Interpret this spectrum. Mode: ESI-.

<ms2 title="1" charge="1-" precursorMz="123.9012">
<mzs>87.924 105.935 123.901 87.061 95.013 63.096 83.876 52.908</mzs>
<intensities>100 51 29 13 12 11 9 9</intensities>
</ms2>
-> Reads as inorganic or metal-containing ion. A better scan would help confirm this. Estimated probability 0.76. Retention 130 s. Energy setting: 30.

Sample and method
Organism or sample type: Homo sapiens
Mass spectrometer: Thermo Q Exactive Orbitrap
This injection: method: negative mode, reversed phase; strain: 5637 bladder cancer cell line; time: 24 h; material: cultured cells; treatment: Hypoxia plus glucose restriction; sample source: T24 cells
Title: Multilevel Plasticity and Altered Glycosylation Drive Aggressiveness in Hypoxic and Glucose-Deprived Bladder Cancer Cells
